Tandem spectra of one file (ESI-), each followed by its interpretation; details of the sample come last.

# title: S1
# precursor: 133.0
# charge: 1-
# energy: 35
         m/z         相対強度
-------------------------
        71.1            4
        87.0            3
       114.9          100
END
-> Ion formula probably C4H5O5-. A better scan would help confirm this. Eluted at 7.1 min.

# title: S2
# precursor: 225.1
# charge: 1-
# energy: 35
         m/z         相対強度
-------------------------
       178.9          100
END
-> Ion formula probably C7H13O8-. A better scan would help confirm this. Eluted at 7.3 min.

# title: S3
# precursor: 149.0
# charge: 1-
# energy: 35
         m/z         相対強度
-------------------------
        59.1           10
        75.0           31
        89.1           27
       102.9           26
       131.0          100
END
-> Ion formula probably C5H9O5-. A better scan would help confirm this. Eluted at 7.0 min.

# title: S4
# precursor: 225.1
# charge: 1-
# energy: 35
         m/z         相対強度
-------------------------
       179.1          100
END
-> Ion formula probably C7H13O8-. A better scan would help confirm this. Eluted at 7.3 min.

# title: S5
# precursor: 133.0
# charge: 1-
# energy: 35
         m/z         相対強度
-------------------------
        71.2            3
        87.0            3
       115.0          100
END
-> Ion formula probably C4H5O5-. A better scan would help confirm this. Eluted at 7.2 min.

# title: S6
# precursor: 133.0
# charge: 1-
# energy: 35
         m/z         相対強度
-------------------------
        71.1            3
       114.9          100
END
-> Ion formula probably C4H5O5-. A better scan would help confirm this. Eluted at 7.1 min.

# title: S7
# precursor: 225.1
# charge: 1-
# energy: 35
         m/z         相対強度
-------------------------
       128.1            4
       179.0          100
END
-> Ion formula probably C7H13O8-. A better scan would help confirm this. Eluted at 7.3 min.

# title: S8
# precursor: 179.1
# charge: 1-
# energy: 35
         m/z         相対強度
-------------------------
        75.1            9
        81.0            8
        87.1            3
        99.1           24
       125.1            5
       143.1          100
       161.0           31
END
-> Ion formula probably C6H11O6-. A better scan would help confirm this. Eluted at 7.0 min.

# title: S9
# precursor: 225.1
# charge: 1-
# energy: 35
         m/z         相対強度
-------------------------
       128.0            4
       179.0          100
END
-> Ion formula probably C7H13O8-. This ion alone may not settle the call. Eluted at 7.1 min.

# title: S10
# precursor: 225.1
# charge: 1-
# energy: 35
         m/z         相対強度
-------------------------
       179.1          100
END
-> Ion formula probably C7H13O8-. This ion alone may not settle the call. Eluted at 7.0 min.

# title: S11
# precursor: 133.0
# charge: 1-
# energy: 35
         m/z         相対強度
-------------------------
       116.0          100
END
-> Ion formula probably C4H5O5-. A better scan would help confirm this. Eluted at 7.1 min.

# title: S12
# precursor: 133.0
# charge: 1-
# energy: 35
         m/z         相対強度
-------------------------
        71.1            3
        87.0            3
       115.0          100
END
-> Ion formula probably C4H5O5-. A better scan would help confirm this. Eluted at 7.1 min.

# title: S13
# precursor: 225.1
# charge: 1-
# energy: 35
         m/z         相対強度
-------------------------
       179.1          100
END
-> Ion formula probably C7H13O8-. This ion alone may not settle the call. Eluted at 7.0 min.

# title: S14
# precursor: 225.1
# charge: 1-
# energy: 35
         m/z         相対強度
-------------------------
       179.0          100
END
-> Ion formula probably C7H13O8-. This ion alone may not settle the call. Eluted at 7.0 min.

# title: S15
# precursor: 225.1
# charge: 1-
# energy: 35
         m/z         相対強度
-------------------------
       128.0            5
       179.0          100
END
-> Ion formula probably C7H13O8-. A better scan would help confirm this. Eluted at 7.2 min.

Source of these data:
Listed for the study as a whole: Jatropha curcas, blank sample
MS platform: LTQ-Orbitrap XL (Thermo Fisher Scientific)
Sample: isolate: KDRI2022_SE15_JC0004; dev stage: stage 4; organism: Jatropha curcas
Title: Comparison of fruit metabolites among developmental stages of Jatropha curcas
